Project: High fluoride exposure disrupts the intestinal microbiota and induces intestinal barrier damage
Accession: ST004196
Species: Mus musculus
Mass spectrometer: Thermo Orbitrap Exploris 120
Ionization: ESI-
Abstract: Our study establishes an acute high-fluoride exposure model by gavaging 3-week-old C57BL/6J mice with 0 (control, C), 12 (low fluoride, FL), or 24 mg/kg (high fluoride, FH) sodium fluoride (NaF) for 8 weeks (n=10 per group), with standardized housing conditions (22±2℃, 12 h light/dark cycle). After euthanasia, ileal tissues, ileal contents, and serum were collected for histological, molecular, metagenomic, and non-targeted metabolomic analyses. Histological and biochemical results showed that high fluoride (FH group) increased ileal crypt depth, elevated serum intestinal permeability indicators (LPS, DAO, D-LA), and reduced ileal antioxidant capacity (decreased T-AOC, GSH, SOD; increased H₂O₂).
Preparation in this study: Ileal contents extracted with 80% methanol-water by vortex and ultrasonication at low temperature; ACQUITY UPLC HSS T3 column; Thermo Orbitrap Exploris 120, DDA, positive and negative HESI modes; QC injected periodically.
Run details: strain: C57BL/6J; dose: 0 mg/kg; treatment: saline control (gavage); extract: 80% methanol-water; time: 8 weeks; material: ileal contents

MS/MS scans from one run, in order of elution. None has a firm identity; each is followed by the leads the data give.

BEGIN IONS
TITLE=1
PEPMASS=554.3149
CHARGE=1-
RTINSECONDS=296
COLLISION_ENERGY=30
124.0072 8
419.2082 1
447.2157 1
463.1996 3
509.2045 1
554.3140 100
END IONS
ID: Likely formula C29H49NO7S ([M-H]-, ion C29H48NO7S-).
Peaks: 124.0072 C2H6NO3S- | 554.3140 C29H48NO7S- (precursor)

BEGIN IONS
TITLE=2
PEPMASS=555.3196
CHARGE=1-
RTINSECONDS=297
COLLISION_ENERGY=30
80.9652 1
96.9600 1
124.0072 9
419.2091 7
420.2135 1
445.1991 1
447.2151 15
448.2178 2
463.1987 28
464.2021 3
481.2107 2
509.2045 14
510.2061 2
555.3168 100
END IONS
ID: Tentative composition C29H48NO7S-. The selected precursor is its M+1 isotope peak.

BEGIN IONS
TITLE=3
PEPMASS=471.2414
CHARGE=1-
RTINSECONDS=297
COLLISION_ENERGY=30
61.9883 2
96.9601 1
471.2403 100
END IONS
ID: Tentative composition C24H39O7S-.

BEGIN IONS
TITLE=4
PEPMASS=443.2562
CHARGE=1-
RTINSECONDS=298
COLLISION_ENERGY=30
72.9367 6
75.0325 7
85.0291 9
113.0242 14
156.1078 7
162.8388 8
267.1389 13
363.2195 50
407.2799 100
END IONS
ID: Tentatively cholic acid, CC(CCC(=O)O)C1CCC2C3C(O)CC4CC(O)CCC4(C)C3CC(O)C12C (C24H40O5, [M+Cl]-).
Candidates for C24H40O5 [M+Cl]-, with the chance of each: cholic acid, CC(CCC(=O)O)C1CCC2C3C(O)CC4CC(O)CCC4(C)C3CC(O)C12C, p=60% | 3alpha,11beta,12beta-Trihydroxy-5beta-cholan-24-oic Acid, CC(CCC(=O)O)C1CCC2C3CCC4CC(O)CCC4(C)C3C(O)C(O)C12C, p=7% | Muricholic acid, CC(CCC(=O)O)C1CCC2C3C(O)C(O)C4CC(O)CCC4(C)C3CCC12C, p=7% | 1,3,12-Trihydroxycholan-24-oic acid, CC(CCC(=O)O)C1CCC2C3CCC4CC(O)CC(O)C4(C)C3CC(O)C12C, p=5% | CC(CCC(=O)O)C1CCC2C3C(O)CC4CC(O)CCC4(C)C3C(O)CC12C, p=4% | not listed, p=17%
Peaks: 85.0291 C4H5O2- | 113.0242 C5H5O3- | 407.2799 C24H39O5-

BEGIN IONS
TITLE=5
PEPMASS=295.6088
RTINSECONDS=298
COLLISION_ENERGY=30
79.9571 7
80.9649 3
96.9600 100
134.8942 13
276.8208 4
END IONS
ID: Likely inorganic or metal-containing ion.

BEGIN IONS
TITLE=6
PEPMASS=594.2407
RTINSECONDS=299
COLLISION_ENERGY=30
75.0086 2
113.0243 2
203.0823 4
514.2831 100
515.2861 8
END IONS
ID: Likely formula C26H45NO10S2 ([M-H]-, ion C26H44NO10S2-). Likely class: Steroids and steroid derivatives.
Candidates for C26H45NO10S2 [M-H]-, with the chance of each: CC(CCC(=O)NCCS(=O)(=O)O)C1CCC2C3C(OS(=O)(=O)O)CC4CC(O)CCC4(C)C3CC(O)C12C, p=12% | CC(CCC(=O)NCCS(=O)(=O)O)C1CCC2C3C(OS(=O)(=O)O)C(O)C4CC(O)CCC4(C)C3CCC12C, p=10% | 3-Sulfocholyltaurine, CC(CCC(=O)NCCS(=O)(=O)O)C1CCC2C3C(O)CC4CC(OS(=O)(=O)O)CCC4(C)C3CC(O)C12C, p=10% | not listed, p=68%
Peaks: 514.2831 C26H44NO7S-

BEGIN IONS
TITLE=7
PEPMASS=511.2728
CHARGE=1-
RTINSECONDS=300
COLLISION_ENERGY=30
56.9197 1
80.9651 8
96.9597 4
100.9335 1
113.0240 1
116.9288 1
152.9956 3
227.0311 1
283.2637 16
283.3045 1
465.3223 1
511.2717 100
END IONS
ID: Candidate ion formulas, none certain: C27H43O7S-, score 0.21. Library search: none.

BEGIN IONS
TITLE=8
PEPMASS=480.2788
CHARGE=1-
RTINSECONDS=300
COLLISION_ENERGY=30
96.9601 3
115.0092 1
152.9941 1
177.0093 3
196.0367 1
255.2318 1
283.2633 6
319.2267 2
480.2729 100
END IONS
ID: Candidate ion formulas, none certain: C26H42NO5S-, score 0.26. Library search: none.

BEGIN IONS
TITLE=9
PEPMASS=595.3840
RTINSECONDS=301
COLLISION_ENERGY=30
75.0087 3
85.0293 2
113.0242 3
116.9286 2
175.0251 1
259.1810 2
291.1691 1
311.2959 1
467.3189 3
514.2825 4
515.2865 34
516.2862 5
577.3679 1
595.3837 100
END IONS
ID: No confident formula. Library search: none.

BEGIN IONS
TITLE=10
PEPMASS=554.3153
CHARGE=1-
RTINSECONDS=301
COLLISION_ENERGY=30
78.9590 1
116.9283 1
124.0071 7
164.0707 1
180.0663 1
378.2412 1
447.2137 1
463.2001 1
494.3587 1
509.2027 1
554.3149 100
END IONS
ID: Likely formula C29H49NO7S ([M-H]-, ion C29H48NO7S-).
Peaks: 124.0071 C2H6NO3S- | 164.0707 C9H10NO2- | 180.0663 C9H10NO3- | 378.2412 C22H34O5-• | 554.3149 C29H48NO7S- (precursor)

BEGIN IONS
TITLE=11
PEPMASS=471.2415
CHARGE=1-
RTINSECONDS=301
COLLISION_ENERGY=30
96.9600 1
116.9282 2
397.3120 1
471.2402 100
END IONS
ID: Ion formula C24H39O7S-; adduct and structure open. A better scan would help confirm this.

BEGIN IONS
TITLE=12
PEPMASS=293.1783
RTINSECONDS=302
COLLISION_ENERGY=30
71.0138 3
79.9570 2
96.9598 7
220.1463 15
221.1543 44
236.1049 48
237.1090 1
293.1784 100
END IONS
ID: [M-H]- of C14H30O4S; probably Myristyl sulfate, CCCCCCCCCCCCCCOS(=O)(=O)O or a near isomer.

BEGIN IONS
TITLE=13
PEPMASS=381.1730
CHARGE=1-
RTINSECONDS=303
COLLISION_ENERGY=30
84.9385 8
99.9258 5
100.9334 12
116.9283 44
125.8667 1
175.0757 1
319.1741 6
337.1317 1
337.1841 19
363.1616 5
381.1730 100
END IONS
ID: Likely chromium adduct ion: CrC18H33O5-.

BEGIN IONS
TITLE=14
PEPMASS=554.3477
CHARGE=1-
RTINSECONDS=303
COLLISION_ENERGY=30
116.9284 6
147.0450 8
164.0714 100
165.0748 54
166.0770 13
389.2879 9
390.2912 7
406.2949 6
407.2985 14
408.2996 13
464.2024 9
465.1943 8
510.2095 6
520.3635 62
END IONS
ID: [M-H]- of C33H49NO6; probably Phe-CA, CC(CCC(=O)NC(Cc1ccccc1)C(=O)O)C1CCC2C3C(O)CC4CC(O)CCC4(C)C3CC(O)C12C or a near isomer. Much of the strong signal is not assigned to this ion.

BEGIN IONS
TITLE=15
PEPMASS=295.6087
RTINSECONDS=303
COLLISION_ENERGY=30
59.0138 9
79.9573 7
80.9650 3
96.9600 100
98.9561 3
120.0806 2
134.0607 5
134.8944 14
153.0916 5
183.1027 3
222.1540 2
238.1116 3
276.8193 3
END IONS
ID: Likely inorganic or metal-containing ion.

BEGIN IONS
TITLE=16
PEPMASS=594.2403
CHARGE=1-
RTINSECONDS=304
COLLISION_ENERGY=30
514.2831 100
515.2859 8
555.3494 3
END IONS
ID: Tentative composition C26H44NO10S2-.
Peaks: 514.2831 C26H44NO7S-

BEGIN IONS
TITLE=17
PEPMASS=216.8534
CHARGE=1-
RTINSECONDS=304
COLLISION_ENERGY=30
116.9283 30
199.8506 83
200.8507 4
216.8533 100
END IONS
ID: Likely inorganic or metal-containing ion.

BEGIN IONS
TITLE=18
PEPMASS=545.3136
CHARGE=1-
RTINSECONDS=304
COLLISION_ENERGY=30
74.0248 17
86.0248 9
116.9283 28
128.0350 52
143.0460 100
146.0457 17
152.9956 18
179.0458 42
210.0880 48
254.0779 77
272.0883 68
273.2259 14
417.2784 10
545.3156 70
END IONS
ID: No confident formula. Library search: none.

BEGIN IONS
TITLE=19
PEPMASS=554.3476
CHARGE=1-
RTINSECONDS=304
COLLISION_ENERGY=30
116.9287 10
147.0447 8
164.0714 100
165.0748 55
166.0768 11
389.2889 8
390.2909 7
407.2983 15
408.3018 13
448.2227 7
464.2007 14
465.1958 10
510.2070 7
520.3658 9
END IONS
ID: [M-H]- of C33H49NO6; probably Phe-CA, CC(CCC(=O)NC(Cc1ccccc1)C(=O)O)C1CCC2C3C(O)CC4CC(O)CCC4(C)C3CC(O)C12C or a near isomer.
Candidates for C33H49NO6 [M-H]-, with the chance of each: Phe-CA, CC(CCC(=O)NC(Cc1ccccc1)C(=O)O)C1CCC2C3C(O)CC4CC(O)CCC4(C)C3CC(O)C12C, p=11% | not listed, p=89%
Peaks: 147.0447 C9H7O2- | 164.0714 C9H10NO2- | 389.2889 C21H41O6- | 408.3018 C28H40O2-•

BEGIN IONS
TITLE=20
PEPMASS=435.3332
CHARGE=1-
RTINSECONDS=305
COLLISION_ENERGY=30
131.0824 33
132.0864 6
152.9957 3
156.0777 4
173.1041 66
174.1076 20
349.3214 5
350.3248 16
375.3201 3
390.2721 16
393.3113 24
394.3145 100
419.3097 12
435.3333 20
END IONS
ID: Ion formula C24H43N4O3-; adduct and structure open. Much of the strong signal is not assigned to this ion.

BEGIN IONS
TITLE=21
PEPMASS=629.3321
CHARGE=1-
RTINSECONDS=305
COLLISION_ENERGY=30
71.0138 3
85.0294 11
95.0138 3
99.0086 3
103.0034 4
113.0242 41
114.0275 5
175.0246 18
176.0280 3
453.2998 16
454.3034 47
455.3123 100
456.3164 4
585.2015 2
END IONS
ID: Losses from the precursor: C6H8O6 to 453.2998. No confident formula. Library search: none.

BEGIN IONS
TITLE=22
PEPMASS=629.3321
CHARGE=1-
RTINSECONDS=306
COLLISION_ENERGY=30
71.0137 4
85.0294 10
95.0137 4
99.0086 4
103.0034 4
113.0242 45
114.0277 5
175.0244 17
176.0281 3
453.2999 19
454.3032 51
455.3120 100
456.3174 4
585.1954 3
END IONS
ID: Losses from the precursor: C6H8O6 to 453.2999. No confident formula. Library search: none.

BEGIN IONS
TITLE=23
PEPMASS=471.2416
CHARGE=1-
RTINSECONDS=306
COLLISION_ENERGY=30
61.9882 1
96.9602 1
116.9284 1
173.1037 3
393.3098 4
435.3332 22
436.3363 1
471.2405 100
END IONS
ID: Ion formula C24H39O7S-; adduct and structure open. A better scan would help confirm this.

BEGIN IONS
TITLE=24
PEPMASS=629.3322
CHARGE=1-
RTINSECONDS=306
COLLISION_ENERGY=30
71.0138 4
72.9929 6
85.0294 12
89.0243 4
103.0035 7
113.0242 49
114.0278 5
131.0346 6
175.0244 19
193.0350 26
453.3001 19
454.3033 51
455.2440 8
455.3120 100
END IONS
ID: Losses from the precursor: C6H8O6 to 453.3001. No confident formula. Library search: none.

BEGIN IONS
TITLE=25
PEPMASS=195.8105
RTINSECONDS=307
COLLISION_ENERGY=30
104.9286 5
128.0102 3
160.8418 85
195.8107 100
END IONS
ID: Likely inorganic or metal-containing ion.

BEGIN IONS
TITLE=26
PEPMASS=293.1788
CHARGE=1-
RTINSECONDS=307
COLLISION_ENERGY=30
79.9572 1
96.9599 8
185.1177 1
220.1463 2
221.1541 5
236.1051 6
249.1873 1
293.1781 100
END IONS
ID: [M-H]- of C14H30O4S; a weak lead is Myristyl sulfate, CCCCCCCCCCCCCCOS(=O)(=O)O or something close to it.
Candidates for C14H30O4S [M-H]-, with the chance of each: Myristyl sulfate, CCCCCCCCCCCCCCOS(=O)(=O)O, p=50% | sodium-tetradecyl-sulfate, CCCCC(CC)CCC(CC(C)C)OS(=O)(=O)O, p=11% | not listed, p=39%
Peaks: 96.9599 HO4S- | 185.1177 C10H17O3- | 221.1541 C14H21O2- | 293.1781 C14H29O4S- (precursor)

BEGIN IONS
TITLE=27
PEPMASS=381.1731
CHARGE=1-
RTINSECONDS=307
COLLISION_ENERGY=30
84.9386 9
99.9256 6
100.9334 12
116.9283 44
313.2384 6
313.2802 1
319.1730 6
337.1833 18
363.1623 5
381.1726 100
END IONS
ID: Likely chromium adduct ion: CrC18H33O5-.

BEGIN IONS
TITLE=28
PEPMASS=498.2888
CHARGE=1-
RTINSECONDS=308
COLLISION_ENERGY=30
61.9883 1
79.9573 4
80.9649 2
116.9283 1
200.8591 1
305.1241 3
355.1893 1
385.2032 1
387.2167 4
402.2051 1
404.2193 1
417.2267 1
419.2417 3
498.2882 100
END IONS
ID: Tentative composition C26H44NO6S-. A better scan would help confirm this.

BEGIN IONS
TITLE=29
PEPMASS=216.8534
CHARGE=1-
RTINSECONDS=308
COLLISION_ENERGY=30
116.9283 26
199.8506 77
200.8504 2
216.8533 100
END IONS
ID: Likely inorganic or metal-containing ion.
